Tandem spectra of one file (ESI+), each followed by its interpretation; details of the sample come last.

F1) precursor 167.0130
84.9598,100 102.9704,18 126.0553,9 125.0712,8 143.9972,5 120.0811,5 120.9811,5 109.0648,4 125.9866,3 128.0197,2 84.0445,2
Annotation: Likely calcium adduct ion: CaC5H7N2O2+. (p = 0.65). Elutes at 72 s.

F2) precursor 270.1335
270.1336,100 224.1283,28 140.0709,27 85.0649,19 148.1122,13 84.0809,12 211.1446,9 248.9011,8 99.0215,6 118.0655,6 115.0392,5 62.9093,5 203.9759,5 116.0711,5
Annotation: Ion formula probably C13H20NO5+. (p = 0.62). Elutes at 50 s.
Peak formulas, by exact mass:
  84.0809 = C5H10N+
  85.0649 = C5H9O+
  115.0392 = C5H7O3+
  116.0711 = C5H10NO2+
  118.0655 = C8H8N+
  140.0709 = C7H10NO2+
  148.1122 = C10H14N+
  224.1283 = C12H18NO3+
  270.1336 = C13H20NO5+ precursor
Chance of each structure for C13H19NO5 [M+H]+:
  CC(C)C1C(=O)OC1C(=O)NC(CC1CC1)C(=O)O (0.08)
  O=C(O)C1CCC(C(=O)N2CCOC3(CCC3)C2)O1 (0.04)
  CC(C)C1C(=O)OC1C(=O)NC(C(=O)O)C1CCC1 (0.03)
  not listed (0.85)

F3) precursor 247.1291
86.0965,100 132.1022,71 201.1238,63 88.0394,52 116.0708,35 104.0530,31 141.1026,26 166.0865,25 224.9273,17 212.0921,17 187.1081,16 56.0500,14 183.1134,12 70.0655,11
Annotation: Ion C10H19N2O5+, likely [M+H]+ of C10H18N2O5; structure open. (p = 0.97). Elutes at 38 s.
Peak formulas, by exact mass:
  56.0500 = C3H6N+
  70.0655 = C4H8N+
  86.0965 = C5H12N+
  88.0394 = C3H6NO2+
  116.0708 = C5H10NO2+
  132.1022 = C6H14NO2+
  141.1026 = C7H13N2O+
  166.0865 = C9H12NO2+
  183.1134 = C9H15N2O2+
  187.1081 = C8H15N2O3+
  201.1238 = C9H17N2O3+
  212.0921 = C10H14NO4+
Chance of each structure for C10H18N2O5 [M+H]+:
  Asp-Ile, CCC(C)C(NC(=O)C(N)CC(=O)O)C(=O)O (0.30)
  aspartylleucine, CC(C)CC(NC(=O)C(N)CC(=O)O)C(=O)O (0.18)
  not listed (0.52)

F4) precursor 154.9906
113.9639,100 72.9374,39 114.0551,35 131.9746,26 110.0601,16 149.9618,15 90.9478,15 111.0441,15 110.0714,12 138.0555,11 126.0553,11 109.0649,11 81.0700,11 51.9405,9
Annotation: Likely iron adduct ion: FeC4H7N2O+. (p = 0.97). Elutes at 44 s.

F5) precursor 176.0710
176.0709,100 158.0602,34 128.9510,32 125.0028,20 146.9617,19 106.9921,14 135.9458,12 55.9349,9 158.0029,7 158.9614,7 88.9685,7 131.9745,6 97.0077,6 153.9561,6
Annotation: Ion formula probably C10H10NO2+. This spectrum alone may not be enough to confirm it. Elutes at 41 s.

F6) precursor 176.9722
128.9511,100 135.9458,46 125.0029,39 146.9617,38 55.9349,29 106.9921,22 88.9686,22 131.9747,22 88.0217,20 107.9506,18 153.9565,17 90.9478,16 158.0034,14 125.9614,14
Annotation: Reads as inorganic or metal-containing ion. (p = 0.80). Elutes at 59 s.

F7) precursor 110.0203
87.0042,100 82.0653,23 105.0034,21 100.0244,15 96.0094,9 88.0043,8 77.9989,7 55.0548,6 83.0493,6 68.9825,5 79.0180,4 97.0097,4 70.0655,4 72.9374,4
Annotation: Likely magnesium adduct ion: MgC2H4N3O+. (p = 0.91). Elutes at 59 s.

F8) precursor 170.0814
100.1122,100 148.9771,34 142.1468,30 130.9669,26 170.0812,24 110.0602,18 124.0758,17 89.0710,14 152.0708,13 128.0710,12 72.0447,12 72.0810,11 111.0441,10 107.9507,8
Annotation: Ion C8H12NO3+, likely [M+H]+ of C8H11NO3; structure open. Much of the strong signal is not assigned to this ion. Elutes at 50 s.

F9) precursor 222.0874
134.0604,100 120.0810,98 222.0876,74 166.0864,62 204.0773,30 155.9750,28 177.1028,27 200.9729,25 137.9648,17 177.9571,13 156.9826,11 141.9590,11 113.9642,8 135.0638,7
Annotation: Ion formula probably C10H12N3O3+. (p = 0.57). Elutes at 60 s.
Peak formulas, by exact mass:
  120.0810 = C8H10N+
  134.0604 = C8H8NO+
  166.0864 = C9H12NO2+
  204.0773 = C10H10N3O2+
  222.0876 = C10H12N3O3+ precursor

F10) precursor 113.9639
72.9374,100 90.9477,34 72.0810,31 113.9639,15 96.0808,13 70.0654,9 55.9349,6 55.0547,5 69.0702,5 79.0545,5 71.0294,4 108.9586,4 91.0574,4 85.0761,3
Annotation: Likely iron adduct ion: FeC2H4NO+. (p = 0.97). Elutes at 73 s.

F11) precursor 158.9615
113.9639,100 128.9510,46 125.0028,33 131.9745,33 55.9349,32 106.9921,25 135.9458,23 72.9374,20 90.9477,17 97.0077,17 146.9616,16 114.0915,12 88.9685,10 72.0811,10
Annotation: Reads as inorganic or metal-containing ion. (p = 0.80). Elutes at 61 s.

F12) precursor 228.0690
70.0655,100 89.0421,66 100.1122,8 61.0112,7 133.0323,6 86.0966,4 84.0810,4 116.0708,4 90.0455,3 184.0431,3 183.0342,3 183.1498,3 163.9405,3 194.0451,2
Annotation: Ion formula probably C10H14NO3S+. (p = 0.58). Elutes at 36 s.
Peak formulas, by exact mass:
  61.0112 = C2H5S+
  70.0655 = C4H8N+
  89.0421 = C4H9S+
  133.0323 = C5H9O2S+
Chance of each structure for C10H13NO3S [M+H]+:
  CSCCCOC(=O)c1cccnc1O (in silico) (0.14)
  not listed (0.86)

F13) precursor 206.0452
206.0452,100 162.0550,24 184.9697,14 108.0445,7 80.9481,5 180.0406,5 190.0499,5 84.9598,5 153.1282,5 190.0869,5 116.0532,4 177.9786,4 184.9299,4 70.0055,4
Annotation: Ion formula probably C10H8NO4+. Elutes at 43 s.

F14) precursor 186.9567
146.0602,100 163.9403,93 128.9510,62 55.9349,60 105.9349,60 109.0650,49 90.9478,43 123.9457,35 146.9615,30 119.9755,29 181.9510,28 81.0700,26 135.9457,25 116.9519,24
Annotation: Reads as inorganic or metal-containing ion. (p = 0.80). Elutes at 70 s.

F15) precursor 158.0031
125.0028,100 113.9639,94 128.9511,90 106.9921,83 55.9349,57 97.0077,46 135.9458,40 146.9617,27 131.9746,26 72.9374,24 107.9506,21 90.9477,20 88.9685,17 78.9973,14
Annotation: Reads as inorganic or metal-containing ion. This scan alone may not settle the call. (p = 0.78). Elutes at 44 s.

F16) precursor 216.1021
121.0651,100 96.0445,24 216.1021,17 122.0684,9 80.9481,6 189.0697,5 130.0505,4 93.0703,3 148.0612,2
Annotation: Ion C13H14NO2+, likely [M+H]+ of C13H13NO2; structure open. (p = 0.78). Elutes at 46 s.
Peak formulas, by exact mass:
  96.0445 = C5H6NO+
  121.0651 = C8H9O+
  216.1021 = C13H14NO2+ precursor

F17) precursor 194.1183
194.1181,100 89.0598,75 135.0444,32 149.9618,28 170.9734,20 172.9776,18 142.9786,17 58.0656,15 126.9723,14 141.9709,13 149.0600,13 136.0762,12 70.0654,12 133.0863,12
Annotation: Ion formula C11H16NO2+; adduct and structure open. This scan alone may not settle the call. Elutes at 52 s.

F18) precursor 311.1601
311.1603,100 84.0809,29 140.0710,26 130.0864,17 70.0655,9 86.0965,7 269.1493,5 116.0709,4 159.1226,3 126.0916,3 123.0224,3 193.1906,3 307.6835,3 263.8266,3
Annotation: Ion formula probably C15H23N2O5+. (p = 0.72). Elutes at 58 s.
Peak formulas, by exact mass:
  70.0655 = C4H8N+
  84.0809 = C5H10N+
  86.0965 = C5H12N+
  116.0709 = C5H10NO2+
  126.0916 = C7H12NO+
  130.0864 = C6H12NO2+
  140.0710 = C7H10NO2+
  269.1493 = C13H21N2O4+
  311.1603 = C15H23N2O5+ precursor

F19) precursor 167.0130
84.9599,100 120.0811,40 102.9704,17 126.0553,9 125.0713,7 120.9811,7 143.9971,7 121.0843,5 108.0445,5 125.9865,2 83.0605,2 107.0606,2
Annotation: Likely calcium adduct ion: CaC5H7N2O2+. (p = 0.86). Elutes at 42 s.

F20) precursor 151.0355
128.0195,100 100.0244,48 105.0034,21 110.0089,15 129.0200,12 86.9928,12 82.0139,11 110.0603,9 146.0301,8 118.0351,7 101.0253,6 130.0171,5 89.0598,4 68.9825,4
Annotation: Likely magnesium adduct ion: MgC5H7N2O2+. (p = 0.79). Elutes at 54 s.

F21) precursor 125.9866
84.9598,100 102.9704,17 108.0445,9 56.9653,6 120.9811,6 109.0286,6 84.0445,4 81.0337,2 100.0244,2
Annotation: Likely calcium adduct ion: CaC3H4NO2+. (p = 0.65). Elutes at 56 s.

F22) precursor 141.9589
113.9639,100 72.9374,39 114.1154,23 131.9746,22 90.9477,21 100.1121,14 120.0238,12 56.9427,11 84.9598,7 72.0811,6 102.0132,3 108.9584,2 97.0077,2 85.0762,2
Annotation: Reads as inorganic or metal-containing ion. (p = 0.80). Elutes at 65 s.

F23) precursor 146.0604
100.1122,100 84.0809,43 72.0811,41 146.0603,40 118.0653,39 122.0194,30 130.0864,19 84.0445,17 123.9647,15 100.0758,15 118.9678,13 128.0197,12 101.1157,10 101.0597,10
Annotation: Ion formula C9H8NO+; adduct and structure open. This scan alone may not settle the call. Much of the strong signal is not assigned to this ion. Elutes at 61 s.

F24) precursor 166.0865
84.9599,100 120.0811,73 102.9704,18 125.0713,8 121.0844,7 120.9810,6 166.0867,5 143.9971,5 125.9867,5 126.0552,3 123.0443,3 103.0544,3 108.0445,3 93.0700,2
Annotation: Ion formula C9H12NO2+; adduct and structure open. Much of the strong signal is not assigned to this ion. Elutes at 40 s.

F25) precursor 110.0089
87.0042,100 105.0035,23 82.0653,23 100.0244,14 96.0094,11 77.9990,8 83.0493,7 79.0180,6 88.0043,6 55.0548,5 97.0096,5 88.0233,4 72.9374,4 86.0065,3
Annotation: Likely magnesium adduct ion: MgC3H4NO2+. (p = 0.94). Elutes at 62 s.

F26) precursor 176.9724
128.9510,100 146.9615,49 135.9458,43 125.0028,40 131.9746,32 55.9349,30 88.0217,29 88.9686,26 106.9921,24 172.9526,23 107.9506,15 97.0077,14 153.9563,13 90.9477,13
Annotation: Reads as inorganic or metal-containing ion. (p = 0.80). Elutes at 38 s.

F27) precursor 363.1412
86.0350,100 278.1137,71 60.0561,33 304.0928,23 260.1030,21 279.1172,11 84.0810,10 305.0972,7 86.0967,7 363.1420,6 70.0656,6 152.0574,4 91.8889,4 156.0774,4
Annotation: Fragments with one fitting formula: 86.0967 C5H12N+, 84.0810 C5H10N+, 70.0656 C4H8N+. No formula scored well. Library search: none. Elutes at 39 s.

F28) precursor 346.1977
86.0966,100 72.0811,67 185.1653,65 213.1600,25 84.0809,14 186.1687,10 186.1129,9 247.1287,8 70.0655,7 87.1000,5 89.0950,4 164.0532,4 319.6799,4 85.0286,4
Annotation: [M+H]+ of C15H27N3O6; a weak lead is Leu-Asp-Val, CC(C)CC(N)C(=O)NC(CC(=O)O)C(=O)NC(C(=O)O)C(C)C or something close to it. Class: Polypeptides. (p = 0.51). Elutes at 39 s.
Peak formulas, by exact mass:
  70.0655 = C4H8N+
  72.0811 = C4H10N+
  84.0809 = C5H10N+
  86.0966 = C5H12N+
  185.1653 = C10H21N2O+
  186.1129 = C9H16NO3+
  213.1600 = C11H21N2O2+
  247.1287 = C10H19N2O5+

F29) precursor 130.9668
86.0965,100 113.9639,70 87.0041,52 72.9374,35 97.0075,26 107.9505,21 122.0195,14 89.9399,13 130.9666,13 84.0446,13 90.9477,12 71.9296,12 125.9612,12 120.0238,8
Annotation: Likely iron adduct ion: FeC2H5NO2+. This scan alone may not settle the call. (p = 0.95). Elutes at 67 s.

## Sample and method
Source: Mus musculus
MS platform: Q Exactive
Material: feces
Project: Mono-Colonized GF Reporter Mice
